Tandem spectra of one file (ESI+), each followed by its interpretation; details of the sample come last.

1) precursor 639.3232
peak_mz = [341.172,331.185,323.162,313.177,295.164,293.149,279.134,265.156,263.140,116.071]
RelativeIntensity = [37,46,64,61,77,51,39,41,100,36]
label = ["C16H25N2O6+","","","C15H25N2O5+","C15H23N2O4+","C15H21N2O4+","C14H19N2O4+","C14H21N2O3+","C14H19N2O3+","C5H10NO2+"]
ID: Ion formula probably C30H47N4O11+. RT = 3.8 min.
Ranked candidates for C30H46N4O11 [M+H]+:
CC(C)CC(NC(=O)C(NCC(=O)C(O)C(O)C(O)CO)C(C)O)C(=O)NC(Cc1ccccc1)C(=O)N1CCCC1C(=O)O (in silico) (14%)
other (86%)

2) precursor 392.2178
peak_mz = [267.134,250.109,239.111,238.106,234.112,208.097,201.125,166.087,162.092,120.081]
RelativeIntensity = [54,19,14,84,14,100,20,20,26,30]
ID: Low-mass fragments fit 120.081 C8H10N+. Formula candidates: C20H30N3O5+, score 0.22. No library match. RT = 3.9 min

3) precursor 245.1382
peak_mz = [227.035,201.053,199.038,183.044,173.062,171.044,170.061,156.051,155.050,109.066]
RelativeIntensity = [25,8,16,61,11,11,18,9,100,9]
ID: Formula: undetermined. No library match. RT = 3.9 min

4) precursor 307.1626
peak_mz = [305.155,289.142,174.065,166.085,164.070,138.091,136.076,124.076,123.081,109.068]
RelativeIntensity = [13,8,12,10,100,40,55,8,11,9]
label = ["","","","C7H13NNaO2+","C9H10NO2+","C8H12NO+","C8H10NO+","C7H10NO+","",""]
ID: Ion formula probably C14H24N2NaO4+. RT = 3.9 min

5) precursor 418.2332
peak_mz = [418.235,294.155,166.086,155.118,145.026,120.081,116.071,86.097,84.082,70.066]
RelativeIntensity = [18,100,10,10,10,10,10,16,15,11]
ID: Low-mass fragments fit 120.081 C8H10N+, 116.071 C5H10NO2+, 86.097 C5H12N+, 84.082 C5H10N+, 70.066 C4H8N+. Formula candidates: C22H32N3O5+, score 0.20. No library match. RT = 3.9 min

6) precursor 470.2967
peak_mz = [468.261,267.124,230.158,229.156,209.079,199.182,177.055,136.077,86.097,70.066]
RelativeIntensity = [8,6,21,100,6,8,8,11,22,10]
label = ["","C14H19O5+","","C11H21N2O3+","","C11H23N2O+","C10H9O3+","C8H10NO+","C5H12N+","C4H8N+"]
ID: Ion formula probably C22H40N5O6+. RT = 3.9 min.
Ranked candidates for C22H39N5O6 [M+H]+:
CCC(C)C(NC(=O)C1CCCN1C(=O)C(CCC(N)=O)NC(=O)C(N)CC(C)C)C(=O)O (12%)
Gln-Leu-Leu-Pro, CC(C)CC(NC(=O)C(N)CCC(N)=O)C(=O)NC(CC(C)C)C(=O)N1CCCC1C(=O)O (6%)
CCC(C)C(N)C(=O)NC(CCC(N)=O)C(=O)N1CCCC1C(=O)NC(C(=O)O)C(C)CC (in silico) (4%)
other (78%)

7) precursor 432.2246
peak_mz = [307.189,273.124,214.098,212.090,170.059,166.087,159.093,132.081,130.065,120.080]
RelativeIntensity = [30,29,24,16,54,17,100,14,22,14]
label = ["","C15H17N2O3+","C12H12N3O+","","","C9H12NO2+","C10H11N2+","C9H10N+","C9H8N+","C8H10N+"]
ID: Ion formula probably C21H30N5O5+. This scan alone may not settle the call. RT = 4.0 min

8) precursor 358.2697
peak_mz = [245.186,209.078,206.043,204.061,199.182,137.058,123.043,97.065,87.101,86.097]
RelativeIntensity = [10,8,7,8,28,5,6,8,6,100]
label = ["C12H25N2O3+","","","","C11H23N2O+","","","C6H9O+","","C5H12N+"]
ID: Likely formula C18H35N3O4 ([M+H]+, ion C18H36N3O4+). This scan alone may not settle the call. RT = 4.0 min.
Ranked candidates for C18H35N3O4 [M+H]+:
Leu-leu-leu, CC(C)CC(N)C(=O)NC(CC(C)C)C(=O)NC(CC(C)C)C(=O)O (13%)
Ile-Ile-Ile, CCC(C)C(N)C(=O)NC(C(=O)NC(C(=O)O)C(C)CC)C(C)CC (3%)
other (84%)

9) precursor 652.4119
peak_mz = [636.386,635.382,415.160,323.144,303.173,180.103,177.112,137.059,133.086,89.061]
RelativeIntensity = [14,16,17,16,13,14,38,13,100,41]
label = ["C27H58NO15+ loss of CH4","C28H59O15+ loss of NH3","","","C22H23O+","C10H14NO2+","C8H17O4+ (piece *CCOCCOCCOCCO)","","C6H13O3+ (piece *CCOCCOCCO)","C4H9O2+ (piece *CCOCCO)"]
ID: [M+NH4]+ of C28H58O15, probably HO-PEG14-OH, OCCOCCOCCOCCOCCOCCOCCOCCOCCOCCOCCOCCOCCOCCO. RT = 4.0 min.
Ranked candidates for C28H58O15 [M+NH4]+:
HO-PEG14-OH, OCCOCCOCCOCCOCCOCCOCCOCCOCCOCCOCCOCCOCCOCCO (79%)
other (21%)

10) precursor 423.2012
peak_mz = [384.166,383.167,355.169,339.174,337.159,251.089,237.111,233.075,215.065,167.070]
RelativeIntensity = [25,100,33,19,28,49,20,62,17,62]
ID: Composition C22H31O8+; not identified further. This scan alone may not settle the call. RT = 4.0 min

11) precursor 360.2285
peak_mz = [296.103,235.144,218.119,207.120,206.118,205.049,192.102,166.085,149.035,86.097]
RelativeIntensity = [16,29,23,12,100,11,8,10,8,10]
label = ["","C13H19N2O2+","C13H16NO2+","","C12H16NO2+","","C11H14NO2+","","C7H5N2O2+","C5H12N+"]
ID: Ion formula probably C20H30N3O3+. RT = 4.1 min

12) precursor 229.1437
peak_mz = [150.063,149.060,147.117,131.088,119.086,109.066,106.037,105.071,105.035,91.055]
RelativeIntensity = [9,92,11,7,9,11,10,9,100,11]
label = ["","C9H9O2+ loss of C3H12O2","C11H15+ loss of CH6O4","","C9H11+","C7H9O+","","C8H9+","C7H5O+","C7H7+"]
ID: Likely formula C12H20O4 ([M+H]+, ion C12H21O4+). RT = 4.1 min

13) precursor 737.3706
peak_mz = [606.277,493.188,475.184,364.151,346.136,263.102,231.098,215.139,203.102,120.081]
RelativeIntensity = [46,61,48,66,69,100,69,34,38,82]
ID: Low-mass fragments fit 120.081 C8H10N+. Formula: undetermined. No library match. RT = 4.2 min

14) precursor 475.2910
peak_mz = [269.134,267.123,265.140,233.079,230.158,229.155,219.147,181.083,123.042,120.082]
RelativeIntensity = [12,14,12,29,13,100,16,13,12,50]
label = ["","C14H19O5+","","","","C11H21N2O3+","","C5H13N2O5+","","C8H10N+"]
ID: Likely formula C25H38N4O5 ([M+H]+, ion C25H39N4O5+). This scan alone may not settle the call. RT = 4.2 min.
Ranked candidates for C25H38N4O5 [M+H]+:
CCC(C)C(NC(=O)C1CCCN1C(=O)C(Cc1ccccc1)NC(=O)C(N)C(C)C)C(=O)O (in silico) (11%)
CC(C)CC(NC(=O)C1CCCN1C(=O)C(Cc1ccccc1)NC(=O)C(N)C(C)C)C(=O)O (in silico) (4%)
other (85%)

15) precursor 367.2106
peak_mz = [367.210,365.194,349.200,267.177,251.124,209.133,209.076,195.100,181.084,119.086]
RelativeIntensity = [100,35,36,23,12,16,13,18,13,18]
label = ["C20H31O6+ precursor","","C20H29O5+ loss of H2O","C19H23O+","","","","","","C9H11+"]
ID: Ion formula probably C20H31O6+. RT = 4.3 min

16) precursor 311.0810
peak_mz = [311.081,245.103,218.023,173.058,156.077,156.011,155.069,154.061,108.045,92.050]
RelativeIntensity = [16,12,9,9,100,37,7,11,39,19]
label = ["C12H15N4O4S+ precursor","C12H13N4O2+ loss of H2O2S","C6H8N3O4S+ (piece *S(=O)(=O)Nc1cc(OC)nc(OC)n1)","","C6H10N3O2+ (piece *Nc1cc(OC)nc(OC)n1)","C6H6NO2S+ (piece *S(=O)(=O)c1ccc(N)cc1)","","C6H8N3O2+ (piece *Nc1cc(OC)nc(OC)n1)","C6H6NO+","C6H6N+ (piece *c1ccc(N)cc1)"]
ID: [M+H]+ of C12H14N4O4S, probably Sulfadimethoxine, COc1cc(NS(=O)(=O)c2ccc(N)cc2)nc(OC)n1. Likely class: Benzene and substituted derivatives. RT = 4.3 min.
Ranked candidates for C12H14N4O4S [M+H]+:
Sulfadimethoxine, COc1cc(NS(=O)(=O)c2ccc(N)cc2)nc(OC)n1 (79%)
sulphamoprine, COc1cc(OC)nc(NS(=O)(=O)c2ccc(N)cc2)n1 (9%)
Sulfadoxine, COc1ncnc(NS(=O)(=O)c2ccc(N)cc2)c1OC (5%)
other (7%)

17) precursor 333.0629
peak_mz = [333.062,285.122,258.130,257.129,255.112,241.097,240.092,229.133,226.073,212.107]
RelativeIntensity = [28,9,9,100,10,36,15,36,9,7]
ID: Composition C12H14N4NaO4S+; not identified further. This ion alone may not settle the call. Some main peaks are unassigned, so the spectrum may be mixed. RT = 4.3 min

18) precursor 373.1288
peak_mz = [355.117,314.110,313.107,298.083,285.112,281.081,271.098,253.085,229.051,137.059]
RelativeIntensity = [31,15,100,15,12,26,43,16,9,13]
label = ["C20H19O6+ loss of H2O","","C18H17O5+ loss of C2H4O2","","C17H17O4+ loss of C3H4O3","C17H13O4+ loss of C3H8O3","C16H15O4+","C16H13O3+","C13H9O4+",""]
ID: Ion formula probably C20H21O7+. RT = 4.4 min

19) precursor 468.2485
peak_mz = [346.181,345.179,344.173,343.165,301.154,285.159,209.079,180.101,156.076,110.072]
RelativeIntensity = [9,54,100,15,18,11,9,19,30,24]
label = ["","C19H25N2O4+","","C19H23N2O4+","C17H21N2O3+","C17H21N2O2+","","C10H14NO2+","C6H10N3O2+","C5H8N3+"]
ID: Ion formula probably C26H34N3O5+. May be an in-source fragment. RT = 4.4 min

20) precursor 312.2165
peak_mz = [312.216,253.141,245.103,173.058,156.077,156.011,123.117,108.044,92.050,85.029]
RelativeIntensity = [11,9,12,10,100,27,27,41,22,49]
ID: Low-mass fragments fit 92.050 C6H6N+, 85.029 C4H5O2+. Formula: undetermined. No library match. RT = 4.4 min

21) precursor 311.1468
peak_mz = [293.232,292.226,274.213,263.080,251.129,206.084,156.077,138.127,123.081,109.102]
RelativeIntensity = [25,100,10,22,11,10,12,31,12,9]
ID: Ion formula probably C14H24NaO6+. This spectrum alone may not be enough to confirm it. Some main peaks are unassigned, so the spectrum may be mixed. RT = 4.6 min

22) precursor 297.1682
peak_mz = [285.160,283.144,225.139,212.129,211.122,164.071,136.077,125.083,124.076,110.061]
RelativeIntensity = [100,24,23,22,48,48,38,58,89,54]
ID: Low-mass fragments fit 136.077 C8H10NO+, 110.061 C6H8NO+. Formula: undetermined. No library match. RT = 4.6 min

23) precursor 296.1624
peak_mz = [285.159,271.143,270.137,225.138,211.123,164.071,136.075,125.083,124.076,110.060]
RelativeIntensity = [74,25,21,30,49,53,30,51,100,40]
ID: Formula: undetermined. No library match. RT = 4.6 min

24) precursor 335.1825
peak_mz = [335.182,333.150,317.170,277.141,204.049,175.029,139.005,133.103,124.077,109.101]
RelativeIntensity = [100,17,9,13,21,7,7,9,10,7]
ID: Low-mass fragments fit 124.077 C7H10NO+, 109.101 C8H13+. Formula: undetermined. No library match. RT = 4.8 min

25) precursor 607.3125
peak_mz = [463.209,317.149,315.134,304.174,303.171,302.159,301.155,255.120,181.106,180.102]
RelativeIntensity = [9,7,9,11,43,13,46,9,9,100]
label = ["C28H31O6+","","C17H19N2O4+","","C17H23N2O3+","","C17H21N2O3+","C8H19N2O7+","","C10H14NO2+"]
ID: Likely formula C33H42N4O7 ([M+H]+, ion C33H43N4O7+). Likely class: Tetrapyrroles and derivatives. RT = 4.9 min

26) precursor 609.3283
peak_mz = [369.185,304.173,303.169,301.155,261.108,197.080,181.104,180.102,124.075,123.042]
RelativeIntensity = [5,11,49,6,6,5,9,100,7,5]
label = ["C26H25O2+","","C17H23N2O3+","C17H21N2O3+","C10H17N2O6+","","","C10H14NO2+","",""]
ID: Likely formula C33H44N4O7 ([M+H]+, ion C33H45N4O7+). Likely class: Tetrapyrroles and derivatives. RT = 5.0 min.
Ranked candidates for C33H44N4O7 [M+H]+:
CCC1=C(C)C(Cc2[nH]c(Cc3[nH]c(CC4NC(=O)C(C)=C4CCO)c(C)c3CCC(=O)O)c(CCC(=O)O)c2C)NC1=O (30%)
CC=C1C(=O)NC(Cc2[nH]c(Cc3[nH]c(=CC4NC(=O)C(C)C4CC)c(=CO)c3CCC(=O)O)c(CCC(=O)O)c2C)C1C (4%)
CCC1C(=O)NC(Cc2[nH]c(Cc3[nH]c(C=C4NC(=O)C(C)C4CC)c(C)c3CCC(=O)O)c(CCC(=O)O)c2C)C1=CO (4%)
other (62%)

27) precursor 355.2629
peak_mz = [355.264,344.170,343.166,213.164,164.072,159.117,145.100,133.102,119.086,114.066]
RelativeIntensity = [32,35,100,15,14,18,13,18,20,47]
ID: Ion formula probably C24H35O2+. Some main peaks are unassigned, so the spectrum may be mixed. RT = 5.1 min

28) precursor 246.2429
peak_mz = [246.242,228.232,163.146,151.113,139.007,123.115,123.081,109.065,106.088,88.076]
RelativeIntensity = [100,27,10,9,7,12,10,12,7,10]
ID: Composition C14H32NO2+; not identified further. RT = 5.1 min

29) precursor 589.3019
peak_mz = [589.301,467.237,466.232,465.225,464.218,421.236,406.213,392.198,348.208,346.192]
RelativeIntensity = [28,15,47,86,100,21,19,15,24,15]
label = ["","","C26H32N3O5+","C28H33O6+","C26H30N3O5+","","C24H28N3O3+","C23H26N3O3+","C22H26N3O+","C22H24N3O+"]
ID: Likely formula C33H40N4O6 ([M+H]+, ion C33H41N4O6+). Likely class: Tetrapyrroles and derivatives. RT = 5.1 min.
Ranked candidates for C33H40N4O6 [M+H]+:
CC=C1C(=CC2=NC(=Cc3[nH]c(CC4NC(=O)C(CC)=C4C)c(C)c3CCC(=O)O)C(CCC(=O)O)=C2C)NC(=O)C1C (in silico) (13%)
other (87%)

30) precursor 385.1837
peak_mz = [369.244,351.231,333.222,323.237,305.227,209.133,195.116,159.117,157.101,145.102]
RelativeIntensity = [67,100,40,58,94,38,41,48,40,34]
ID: Neutral losses: SO3 to 305.227. Low-mass fragments fit 159.117 C12H15+, 145.102 C11H13+. Formula: undetermined. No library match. RT = 5.1 min

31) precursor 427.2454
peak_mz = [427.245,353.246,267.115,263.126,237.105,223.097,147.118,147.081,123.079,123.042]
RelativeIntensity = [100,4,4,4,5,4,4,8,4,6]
label = ["C24H36NaO5+ precursor","C22H34NaO2+ loss of C2H2O3","","C13H20NaO4+","","C12H15O4+","C11H15+","C10H11O+","",""]
ID: Ion formula probably C24H36NaO5+. RT = 5.1 min

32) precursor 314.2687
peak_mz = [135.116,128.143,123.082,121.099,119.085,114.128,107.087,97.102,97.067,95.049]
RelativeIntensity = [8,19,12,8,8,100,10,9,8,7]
label = ["C10H15+","C8H18N+","","","C9H11+","C7H16N+","","C7H13+","","C6H7O+"]
ID: Likely formula C18H35NO3 ([M+H]+, ion C18H36NO3+). RT = 5.2 min

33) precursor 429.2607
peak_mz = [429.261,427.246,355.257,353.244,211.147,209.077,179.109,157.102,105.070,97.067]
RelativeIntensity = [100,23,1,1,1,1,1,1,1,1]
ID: Composition C24H38NaO5+; not identified further. RT = 5.4 min

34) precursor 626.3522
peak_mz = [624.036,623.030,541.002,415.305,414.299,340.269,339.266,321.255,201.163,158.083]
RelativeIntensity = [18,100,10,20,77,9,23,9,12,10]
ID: Likely formula C32H51NO11 ([M+H]+, ion C32H52NO11+). RT = 5.4 min

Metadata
Organism or sample type: Homo sapiens
Instrument: maXis
Method: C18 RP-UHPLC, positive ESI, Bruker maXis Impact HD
Material: feces (swab extract)
Extract: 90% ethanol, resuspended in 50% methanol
Dataset: feeding study
